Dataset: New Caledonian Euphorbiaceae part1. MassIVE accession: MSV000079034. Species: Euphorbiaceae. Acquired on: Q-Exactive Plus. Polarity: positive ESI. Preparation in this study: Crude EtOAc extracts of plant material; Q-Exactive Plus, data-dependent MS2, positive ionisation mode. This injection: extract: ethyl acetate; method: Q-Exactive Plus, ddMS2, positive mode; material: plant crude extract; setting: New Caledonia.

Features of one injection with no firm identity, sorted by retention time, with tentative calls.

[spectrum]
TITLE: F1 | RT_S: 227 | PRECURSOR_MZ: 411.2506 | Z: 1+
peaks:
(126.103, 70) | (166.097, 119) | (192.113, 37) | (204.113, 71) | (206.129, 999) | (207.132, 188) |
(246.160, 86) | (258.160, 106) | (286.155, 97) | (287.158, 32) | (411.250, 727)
The ion at 206.129 would be the monomer if this is a proton-bound dimer. Low-mass fragments fit 166.097 C8H12N3O+.

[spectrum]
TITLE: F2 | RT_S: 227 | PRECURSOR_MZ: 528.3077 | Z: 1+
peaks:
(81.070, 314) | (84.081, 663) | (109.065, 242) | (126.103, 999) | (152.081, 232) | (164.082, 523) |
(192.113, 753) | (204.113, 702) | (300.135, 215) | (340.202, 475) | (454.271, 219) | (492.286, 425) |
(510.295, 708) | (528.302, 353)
Low-mass fragments fit 152.081 C7H10N3O+, 109.065 C7H9O+, 84.081 C5H10N+, 81.070 C6H9+. Often a marker: 84.081 (lysine or pipecolate immonium); isomers are possible.

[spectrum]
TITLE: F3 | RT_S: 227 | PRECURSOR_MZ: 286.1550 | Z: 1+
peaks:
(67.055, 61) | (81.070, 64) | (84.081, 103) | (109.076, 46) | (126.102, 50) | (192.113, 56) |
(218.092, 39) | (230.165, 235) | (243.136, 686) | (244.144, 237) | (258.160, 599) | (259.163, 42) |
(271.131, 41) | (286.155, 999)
Low-mass fragments fit 109.076 C6H9N2+, 84.081 C5H10N+, 81.070 C6H9+, 67.055 C5H7+.

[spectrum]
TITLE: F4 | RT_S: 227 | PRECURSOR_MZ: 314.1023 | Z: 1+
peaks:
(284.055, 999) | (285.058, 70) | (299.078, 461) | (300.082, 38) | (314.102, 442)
No annotation.

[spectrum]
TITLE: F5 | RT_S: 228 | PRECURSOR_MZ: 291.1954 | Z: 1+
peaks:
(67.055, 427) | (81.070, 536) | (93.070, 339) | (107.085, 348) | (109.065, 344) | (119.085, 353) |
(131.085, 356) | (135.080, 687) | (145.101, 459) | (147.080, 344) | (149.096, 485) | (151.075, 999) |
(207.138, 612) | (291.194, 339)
Low-mass fragments fit 145.101 C11H13+, 131.085 C10H11+, 119.085 C9H11+, 109.065 C7H9O+, 107.085 C8H11+, 93.070 C7H9+, 81.070 C6H9+, 67.055 C5H7+.

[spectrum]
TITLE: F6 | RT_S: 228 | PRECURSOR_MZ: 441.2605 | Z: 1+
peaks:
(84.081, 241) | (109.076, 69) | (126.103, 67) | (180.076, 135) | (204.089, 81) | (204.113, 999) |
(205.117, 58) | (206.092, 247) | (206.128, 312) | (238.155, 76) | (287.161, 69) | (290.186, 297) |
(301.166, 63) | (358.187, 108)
Low-mass fragments fit 109.076 C6H9N2+, 84.081 C5H10N+. Often a marker: 84.081 (lysine or pipecolate immonium); isomers are possible.

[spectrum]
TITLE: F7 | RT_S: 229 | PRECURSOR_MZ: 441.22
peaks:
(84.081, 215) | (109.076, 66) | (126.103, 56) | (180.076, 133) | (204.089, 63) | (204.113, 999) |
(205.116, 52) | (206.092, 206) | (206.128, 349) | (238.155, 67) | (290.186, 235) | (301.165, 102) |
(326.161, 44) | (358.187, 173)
Low-mass fragments fit 109.076 C6H9N2+, 84.081 C5H10N+. Often a marker: 84.081 (lysine or pipecolate immonium); isomers are possible.

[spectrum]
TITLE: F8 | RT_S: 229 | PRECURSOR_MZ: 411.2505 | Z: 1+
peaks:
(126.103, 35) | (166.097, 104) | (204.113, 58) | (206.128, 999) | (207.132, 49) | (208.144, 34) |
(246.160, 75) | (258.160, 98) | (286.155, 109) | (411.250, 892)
The ion at 206.128 would be the monomer if this is a proton-bound dimer. Low-mass fragments fit 166.097 C8H12N3O+.

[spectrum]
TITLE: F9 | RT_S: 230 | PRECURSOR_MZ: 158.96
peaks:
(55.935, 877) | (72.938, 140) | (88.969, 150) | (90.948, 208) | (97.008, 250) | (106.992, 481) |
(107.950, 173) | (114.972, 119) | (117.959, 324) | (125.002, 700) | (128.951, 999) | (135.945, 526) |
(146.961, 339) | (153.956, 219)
Reads as inorganic or metal-containing ion.

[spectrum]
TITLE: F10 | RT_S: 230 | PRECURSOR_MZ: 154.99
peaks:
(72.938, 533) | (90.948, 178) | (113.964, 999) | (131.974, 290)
Reads as inorganic or metal-containing ion.

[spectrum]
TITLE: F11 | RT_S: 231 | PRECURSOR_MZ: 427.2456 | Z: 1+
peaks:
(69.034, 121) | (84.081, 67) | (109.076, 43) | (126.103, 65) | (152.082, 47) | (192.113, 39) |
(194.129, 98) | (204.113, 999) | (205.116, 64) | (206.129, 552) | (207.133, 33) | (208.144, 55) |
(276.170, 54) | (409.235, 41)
Low-mass fragments fit 84.081 C5H10N+, 69.034 C4H5O+.

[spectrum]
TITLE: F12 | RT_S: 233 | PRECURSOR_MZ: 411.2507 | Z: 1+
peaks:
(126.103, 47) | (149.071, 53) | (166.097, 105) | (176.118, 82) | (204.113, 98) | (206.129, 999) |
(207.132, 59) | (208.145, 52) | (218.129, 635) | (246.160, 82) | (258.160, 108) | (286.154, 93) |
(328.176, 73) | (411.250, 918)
The ion at 206.129 would be the monomer if this is a proton-bound dimer. Low-mass fragments fit 166.097 C8H12N3O+.

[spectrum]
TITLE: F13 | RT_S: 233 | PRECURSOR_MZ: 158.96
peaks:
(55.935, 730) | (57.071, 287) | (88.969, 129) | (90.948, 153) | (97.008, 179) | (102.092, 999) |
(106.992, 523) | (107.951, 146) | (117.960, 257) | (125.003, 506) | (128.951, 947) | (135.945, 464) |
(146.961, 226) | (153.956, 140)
Reads as inorganic or metal-containing ion.

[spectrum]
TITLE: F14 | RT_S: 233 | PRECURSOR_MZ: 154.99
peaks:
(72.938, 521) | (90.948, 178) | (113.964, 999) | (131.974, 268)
Reads as inorganic or metal-containing ion.

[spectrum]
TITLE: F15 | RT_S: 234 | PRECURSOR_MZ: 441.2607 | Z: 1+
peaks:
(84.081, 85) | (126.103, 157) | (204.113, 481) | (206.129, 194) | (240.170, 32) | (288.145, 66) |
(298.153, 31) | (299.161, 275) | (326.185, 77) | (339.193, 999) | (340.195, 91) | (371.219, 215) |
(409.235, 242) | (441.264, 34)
Low-mass fragments fit 84.081 C5H10N+.

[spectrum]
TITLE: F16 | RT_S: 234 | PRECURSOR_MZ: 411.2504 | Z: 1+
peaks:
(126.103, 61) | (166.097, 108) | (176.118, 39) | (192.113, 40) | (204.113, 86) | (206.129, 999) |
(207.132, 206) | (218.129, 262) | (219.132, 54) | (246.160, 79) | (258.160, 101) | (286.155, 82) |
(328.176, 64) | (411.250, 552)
The ion at 206.129 would be the monomer if this is a proton-bound dimer. Low-mass fragments fit 166.097 C8H12N3O+.

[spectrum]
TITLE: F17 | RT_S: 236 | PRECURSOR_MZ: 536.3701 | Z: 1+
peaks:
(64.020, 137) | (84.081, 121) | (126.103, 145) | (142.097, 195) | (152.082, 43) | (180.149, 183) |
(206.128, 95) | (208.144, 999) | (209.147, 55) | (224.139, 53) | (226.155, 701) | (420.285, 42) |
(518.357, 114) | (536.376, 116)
Low-mass fragments fit 142.097 C6H12N3O+, 84.081 C5H10N+.

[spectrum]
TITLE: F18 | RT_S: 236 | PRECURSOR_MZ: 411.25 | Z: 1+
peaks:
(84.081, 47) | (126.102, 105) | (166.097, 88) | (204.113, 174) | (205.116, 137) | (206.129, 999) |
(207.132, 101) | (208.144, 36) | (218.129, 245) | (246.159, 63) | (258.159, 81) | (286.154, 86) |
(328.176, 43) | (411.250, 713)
The ion at 206.129 would be the monomer if this is a proton-bound dimer. Low-mass fragments fit 166.097 C8H12N3O+.

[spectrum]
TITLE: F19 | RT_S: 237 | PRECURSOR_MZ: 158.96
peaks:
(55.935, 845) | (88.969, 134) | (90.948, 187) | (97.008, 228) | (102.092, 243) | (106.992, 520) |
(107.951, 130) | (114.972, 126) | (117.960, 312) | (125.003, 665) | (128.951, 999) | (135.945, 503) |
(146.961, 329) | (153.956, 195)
Reads as inorganic or metal-containing ion.

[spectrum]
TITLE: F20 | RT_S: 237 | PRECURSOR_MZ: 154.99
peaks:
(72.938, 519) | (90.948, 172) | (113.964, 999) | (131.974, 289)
Reads as inorganic or metal-containing ion.

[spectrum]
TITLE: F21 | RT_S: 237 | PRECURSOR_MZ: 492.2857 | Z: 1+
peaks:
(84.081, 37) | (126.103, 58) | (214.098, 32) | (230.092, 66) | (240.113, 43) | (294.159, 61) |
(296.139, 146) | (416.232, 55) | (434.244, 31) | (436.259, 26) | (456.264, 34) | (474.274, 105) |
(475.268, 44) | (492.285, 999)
Low-mass fragments fit 84.081 C5H10N+. Often a marker: 84.081 (lysine or pipecolate immonium); isomers are possible.

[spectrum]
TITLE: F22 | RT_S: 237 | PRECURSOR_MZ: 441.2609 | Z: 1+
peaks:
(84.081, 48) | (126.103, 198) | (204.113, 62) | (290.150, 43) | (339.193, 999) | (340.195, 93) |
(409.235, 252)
No confident match or formula.

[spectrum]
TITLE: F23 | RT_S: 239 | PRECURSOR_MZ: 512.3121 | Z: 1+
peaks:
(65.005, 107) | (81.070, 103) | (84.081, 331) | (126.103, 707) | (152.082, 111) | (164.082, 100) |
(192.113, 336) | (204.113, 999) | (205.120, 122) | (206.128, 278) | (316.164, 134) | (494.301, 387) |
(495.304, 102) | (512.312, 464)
Low-mass fragments fit 152.082 C7H10N3O+, 84.081 C5H10N+, 81.070 C6H9+. Often a marker: 84.081 (lysine or pipecolate immonium); isomers are possible.

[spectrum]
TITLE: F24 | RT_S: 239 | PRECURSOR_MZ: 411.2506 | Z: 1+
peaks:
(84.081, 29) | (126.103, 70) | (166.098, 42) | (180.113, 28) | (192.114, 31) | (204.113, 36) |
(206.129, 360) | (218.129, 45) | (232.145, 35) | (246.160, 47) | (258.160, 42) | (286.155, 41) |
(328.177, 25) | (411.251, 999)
The ion at 206.129 would be the monomer if this is a proton-bound dimer. Low-mass fragments fit 166.098 C8H12N3O+, 84.081 C5H10N+.

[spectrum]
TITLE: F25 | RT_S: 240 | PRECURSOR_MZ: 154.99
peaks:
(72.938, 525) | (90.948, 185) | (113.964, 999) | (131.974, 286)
Reads as inorganic or metal-containing ion.

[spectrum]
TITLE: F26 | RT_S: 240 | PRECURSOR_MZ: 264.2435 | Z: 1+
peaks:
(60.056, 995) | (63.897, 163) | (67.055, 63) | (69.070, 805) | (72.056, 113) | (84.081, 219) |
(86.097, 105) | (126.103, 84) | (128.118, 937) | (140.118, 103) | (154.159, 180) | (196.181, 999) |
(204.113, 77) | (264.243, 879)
Low-mass fragments fit 154.159 C10H20N+, 140.118 C7H14N3+, 128.118 C6H14N3+, 86.097 C5H12N+, 84.081 C5H10N+, 69.070 C5H9+, 67.055 C5H7+. Often a marker: 84.081 (lysine or pipecolate immonium); isomers are possible.

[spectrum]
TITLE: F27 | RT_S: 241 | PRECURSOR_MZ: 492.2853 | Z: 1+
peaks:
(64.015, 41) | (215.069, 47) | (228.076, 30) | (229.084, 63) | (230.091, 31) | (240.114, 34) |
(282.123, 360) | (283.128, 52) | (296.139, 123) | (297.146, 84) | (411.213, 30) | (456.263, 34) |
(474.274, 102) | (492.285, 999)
Not annotated.

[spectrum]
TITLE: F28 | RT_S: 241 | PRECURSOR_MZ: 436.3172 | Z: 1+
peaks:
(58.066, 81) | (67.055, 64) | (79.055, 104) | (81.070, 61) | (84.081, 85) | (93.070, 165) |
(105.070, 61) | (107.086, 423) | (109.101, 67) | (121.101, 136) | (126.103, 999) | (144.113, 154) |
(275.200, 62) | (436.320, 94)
Low-mass fragments fit 144.113 C6H14N3O+, 121.101 C9H13+, 109.101 C8H13+, 107.086 C8H11+, 105.070 C8H9+, 93.070 C7H9+, 84.081 C5H10N+, 81.070 C6H9+, 79.055 C6H7+, 67.055 C5H7+, 58.066 C3H8N+.

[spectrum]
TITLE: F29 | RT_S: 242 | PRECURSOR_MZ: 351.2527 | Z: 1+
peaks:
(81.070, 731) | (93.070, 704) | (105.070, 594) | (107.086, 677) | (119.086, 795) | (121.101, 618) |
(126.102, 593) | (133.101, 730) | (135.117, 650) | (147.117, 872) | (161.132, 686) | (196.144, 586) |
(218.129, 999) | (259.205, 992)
Low-mass fragments fit 161.132 C12H17+, 147.117 C11H15+, 135.117 C10H15+, 133.101 C10H13+, 121.101 C9H13+, 119.086 C9H11+, 107.086 C8H11+, 105.070 C8H9+, 93.070 C7H9+, 81.070 C6H9+.
